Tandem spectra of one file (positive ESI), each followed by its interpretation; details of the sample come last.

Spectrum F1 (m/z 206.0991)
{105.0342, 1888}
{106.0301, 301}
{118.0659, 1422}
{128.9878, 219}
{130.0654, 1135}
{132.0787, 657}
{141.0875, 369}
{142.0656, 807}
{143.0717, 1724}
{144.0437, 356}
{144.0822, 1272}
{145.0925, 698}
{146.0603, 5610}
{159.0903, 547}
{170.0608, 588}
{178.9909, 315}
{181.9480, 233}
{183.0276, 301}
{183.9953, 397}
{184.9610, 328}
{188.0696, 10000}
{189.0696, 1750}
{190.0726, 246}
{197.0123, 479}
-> Fragments with one fitting formula: 130.0654 C9H8N+, 118.0659 C8H8N+. No formula scored well. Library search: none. Observed at 57 s.

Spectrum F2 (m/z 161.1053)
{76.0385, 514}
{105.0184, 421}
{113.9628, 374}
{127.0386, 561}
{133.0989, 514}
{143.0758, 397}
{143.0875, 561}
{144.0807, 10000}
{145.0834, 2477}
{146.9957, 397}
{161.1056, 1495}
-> Fragments with one fitting formula: 144.0807 C10H10N+. No formula scored well. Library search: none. Observed at 74 s.

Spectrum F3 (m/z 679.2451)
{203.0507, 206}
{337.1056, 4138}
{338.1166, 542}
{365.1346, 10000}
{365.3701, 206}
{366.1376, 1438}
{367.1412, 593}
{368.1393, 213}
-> Tentative composition C35H35N8O5S+. A better scan would help confirm this. Observed at 108 s.
Structure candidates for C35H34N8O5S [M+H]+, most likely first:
[C-]#[N+]C(=Cc1cc2c(s1)-c1ccc(N(C)CCOC(=O)NCc3ccc(COc4nc(N)nc5nc[nH]c45)cc3)cc1C2(C)C)C(=O)OC, p=0.15
COC(=O)C(C#N)=Cc1cc2c(s1)-c1ccc(N(C)CCOC(=O)NCc3ccc(COc4nc(N)nc5nc[nH]c45)cc3)cc1C2(C)C, p=0.09
other, p=0.76

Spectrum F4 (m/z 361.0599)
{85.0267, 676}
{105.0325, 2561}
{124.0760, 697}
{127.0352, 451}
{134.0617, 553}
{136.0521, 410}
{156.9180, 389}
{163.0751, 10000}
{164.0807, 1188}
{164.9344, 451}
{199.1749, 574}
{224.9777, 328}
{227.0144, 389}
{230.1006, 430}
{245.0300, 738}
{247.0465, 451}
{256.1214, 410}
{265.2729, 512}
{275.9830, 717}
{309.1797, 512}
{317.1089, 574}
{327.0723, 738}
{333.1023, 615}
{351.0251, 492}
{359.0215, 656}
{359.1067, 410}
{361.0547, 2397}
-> Fragments with one fitting formula: 124.0760 C7H10NO+. Candidate ion formulas, none certain: C15H13N4O5S+ 0.18. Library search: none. Observed at 82 s.

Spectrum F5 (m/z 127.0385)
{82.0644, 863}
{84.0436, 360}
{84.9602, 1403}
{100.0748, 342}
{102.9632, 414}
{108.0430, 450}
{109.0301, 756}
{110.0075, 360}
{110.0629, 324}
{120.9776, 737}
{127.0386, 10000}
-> Tentative composition C6H7O3+. A better scan would help confirm this. Observed at 71 s.

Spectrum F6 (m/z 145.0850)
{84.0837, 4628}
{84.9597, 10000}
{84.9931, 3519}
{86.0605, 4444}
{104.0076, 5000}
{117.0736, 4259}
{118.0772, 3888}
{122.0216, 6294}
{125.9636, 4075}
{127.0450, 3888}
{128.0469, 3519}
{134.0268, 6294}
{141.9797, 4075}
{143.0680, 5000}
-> Tentative composition C7H13O3+. A better scan would help confirm this. Observed at 76 s.

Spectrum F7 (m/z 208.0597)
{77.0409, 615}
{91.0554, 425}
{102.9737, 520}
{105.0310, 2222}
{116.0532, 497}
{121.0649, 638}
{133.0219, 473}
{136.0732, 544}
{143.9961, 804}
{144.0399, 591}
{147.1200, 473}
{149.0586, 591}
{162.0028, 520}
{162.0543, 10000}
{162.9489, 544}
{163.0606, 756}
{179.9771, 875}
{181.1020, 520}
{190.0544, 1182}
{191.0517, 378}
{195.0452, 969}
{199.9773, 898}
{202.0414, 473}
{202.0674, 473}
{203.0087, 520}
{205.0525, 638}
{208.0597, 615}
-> Tentative composition C10H10NO4+. Observed at 86 s.
Fragment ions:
121.0649 C8H9O+
162.0543 C9H8NO2+
208.0597 C10H10NO4+ (precursor)

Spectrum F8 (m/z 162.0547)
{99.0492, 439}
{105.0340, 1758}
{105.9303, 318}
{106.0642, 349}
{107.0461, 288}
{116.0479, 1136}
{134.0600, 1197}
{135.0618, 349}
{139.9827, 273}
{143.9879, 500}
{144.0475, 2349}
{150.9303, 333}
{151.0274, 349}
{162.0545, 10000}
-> The ion is C9H8NO2+. A better scan would help confirm this. Observed at 88 s.

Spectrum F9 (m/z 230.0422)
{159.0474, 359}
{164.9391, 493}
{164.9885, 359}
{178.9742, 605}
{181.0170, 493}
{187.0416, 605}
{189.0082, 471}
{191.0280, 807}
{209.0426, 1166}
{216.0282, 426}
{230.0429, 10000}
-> Tentative composition C10H9NNaO4+. Another ion of the same compound would help confirm this. Observed at 88 s.

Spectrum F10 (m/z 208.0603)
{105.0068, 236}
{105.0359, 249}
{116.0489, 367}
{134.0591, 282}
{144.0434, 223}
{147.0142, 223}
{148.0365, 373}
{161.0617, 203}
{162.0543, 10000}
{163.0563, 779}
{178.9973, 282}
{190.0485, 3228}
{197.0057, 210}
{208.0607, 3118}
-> C10H10NO4+; most likely C10H9NO4 as [M+H]+. No structure assigned. A better scan would help confirm this. Observed at 87 s.
Fragment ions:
162.0543 C9H8NO2+
208.0607 C10H10NO4+ (precursor)

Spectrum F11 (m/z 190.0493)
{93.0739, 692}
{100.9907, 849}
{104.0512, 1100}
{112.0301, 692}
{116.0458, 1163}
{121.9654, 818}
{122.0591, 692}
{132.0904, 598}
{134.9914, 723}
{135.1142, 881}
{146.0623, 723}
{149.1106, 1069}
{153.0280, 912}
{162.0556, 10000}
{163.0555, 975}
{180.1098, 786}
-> C10H8NO3+; most likely C10H7NO3 as [M+H]+. No structure assigned. Observed at 89 s.
Fragment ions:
162.0556 C9H8NO2+
Structure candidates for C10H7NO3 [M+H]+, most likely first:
Kynurenic acid, O=C(O)c1cc(=O)c2ccccc2[nH]1, p=0.33
(4-oxo-1H-quinolin-2-yl) formate, O=COc1cc(=O)c2ccccc2[nH]1, p=0.03
other, p=0.64

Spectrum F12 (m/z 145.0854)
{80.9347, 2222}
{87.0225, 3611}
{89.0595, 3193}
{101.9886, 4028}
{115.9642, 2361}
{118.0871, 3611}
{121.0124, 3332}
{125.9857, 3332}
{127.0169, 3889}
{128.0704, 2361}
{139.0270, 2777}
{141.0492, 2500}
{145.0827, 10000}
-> Tentative composition C7H13O3+. A better scan would help confirm this. Observed at 78 s.

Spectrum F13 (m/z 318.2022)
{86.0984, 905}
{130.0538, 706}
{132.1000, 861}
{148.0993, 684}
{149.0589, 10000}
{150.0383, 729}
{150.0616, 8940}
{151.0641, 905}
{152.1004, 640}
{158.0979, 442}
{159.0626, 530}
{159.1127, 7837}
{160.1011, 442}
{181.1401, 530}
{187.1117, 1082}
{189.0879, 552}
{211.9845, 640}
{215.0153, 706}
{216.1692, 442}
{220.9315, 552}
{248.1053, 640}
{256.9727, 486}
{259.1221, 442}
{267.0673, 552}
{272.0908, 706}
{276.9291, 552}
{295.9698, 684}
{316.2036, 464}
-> Tentative composition C14H28N3O5+. A better scan would help confirm this. Observed at 114 s.
Fragment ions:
159.1127 C7H15N2O2+
187.1117 C13H15O+
189.0879 C7H13N2O4+
Structure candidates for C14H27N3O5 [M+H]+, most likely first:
Ser-Val-Leu, CC(C)CC(NC(=O)C(NC(=O)C(N)CO)C(C)C)C(=O)O, p=0.20
Ser-Val-Ile, CCC(C)C(NC(=O)C(NC(=O)C(N)CO)C(C)C)C(=O)O, p=0.09
Ser-Leu-Val, CC(C)CC(NC(=O)C(N)CO)C(=O)NC(C(=O)O)C(C)C, p=0.05
Leu-Ser-Val, CC(C)CC(N)C(=O)NC(CO)C(=O)NC(C(=O)O)C(C)C, p=0.03
other, p=0.63

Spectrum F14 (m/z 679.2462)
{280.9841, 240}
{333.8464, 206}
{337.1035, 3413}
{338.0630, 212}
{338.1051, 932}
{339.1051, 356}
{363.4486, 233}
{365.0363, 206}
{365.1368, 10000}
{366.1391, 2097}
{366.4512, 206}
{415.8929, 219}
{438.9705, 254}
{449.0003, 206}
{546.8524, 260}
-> No formula scored well. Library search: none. Observed at 79 s.

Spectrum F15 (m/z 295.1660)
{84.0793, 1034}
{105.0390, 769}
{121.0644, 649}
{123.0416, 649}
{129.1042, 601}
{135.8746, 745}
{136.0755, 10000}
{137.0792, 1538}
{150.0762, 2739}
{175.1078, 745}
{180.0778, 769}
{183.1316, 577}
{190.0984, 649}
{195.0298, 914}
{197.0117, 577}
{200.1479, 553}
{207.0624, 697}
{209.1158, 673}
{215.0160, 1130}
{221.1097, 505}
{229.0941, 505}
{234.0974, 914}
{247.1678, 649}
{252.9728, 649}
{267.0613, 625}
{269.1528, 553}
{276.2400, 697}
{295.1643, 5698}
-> [M+H]+ of C15H22N2O4; a weak lead is H-Tyr-Leu-OH, CC(C)CC(NC(=O)C(N)Cc1ccc(O)cc1)C(=O)O or something close to it. Observed at 109 s.
Fragment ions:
121.0644 C8H9O+
136.0755 C8H10NO+
150.0762 C5H12NO4+
175.1078 C7H15N2O3+
295.1643 C15H23N2O4+ (precursor)

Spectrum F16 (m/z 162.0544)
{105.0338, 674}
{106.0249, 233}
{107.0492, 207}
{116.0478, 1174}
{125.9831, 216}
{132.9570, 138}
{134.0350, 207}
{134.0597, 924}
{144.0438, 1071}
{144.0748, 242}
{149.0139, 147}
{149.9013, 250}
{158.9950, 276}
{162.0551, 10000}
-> The ion is C9H8NO2+. A better scan would help confirm this. Observed at 89 s.

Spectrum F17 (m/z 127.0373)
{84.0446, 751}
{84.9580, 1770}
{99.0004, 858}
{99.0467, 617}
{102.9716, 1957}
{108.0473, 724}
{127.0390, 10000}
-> Likely inorganic or metal-containing ion. A better scan would help confirm this. Observed at 78 s.

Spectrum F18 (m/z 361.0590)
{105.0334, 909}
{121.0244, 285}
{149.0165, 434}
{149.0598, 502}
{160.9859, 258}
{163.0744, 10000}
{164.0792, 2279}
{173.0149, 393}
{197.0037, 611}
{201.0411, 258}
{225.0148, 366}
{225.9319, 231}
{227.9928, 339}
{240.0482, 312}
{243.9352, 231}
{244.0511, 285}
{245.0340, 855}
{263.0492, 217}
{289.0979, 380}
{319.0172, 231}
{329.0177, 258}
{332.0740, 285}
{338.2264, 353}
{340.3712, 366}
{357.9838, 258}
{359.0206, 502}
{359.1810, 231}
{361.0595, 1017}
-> Candidate ion formulas, none certain: C15H13N4O5S+ 0.10. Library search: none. Observed at 85 s.

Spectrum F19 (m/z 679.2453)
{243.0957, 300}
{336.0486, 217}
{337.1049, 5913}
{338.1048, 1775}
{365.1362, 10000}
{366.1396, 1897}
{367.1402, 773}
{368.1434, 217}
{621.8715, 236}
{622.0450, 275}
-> No formula scored well. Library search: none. Observed at 81 s.

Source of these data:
Organism: Homo sapiens
MS platform: impact
This injection: method: C18 reverse phase, ESI positive, Maxis Impact HD; time: day 18; material: feces; extract: ethanol-water (9:1); clinical group: healthy
Study: Malawi Legume Study
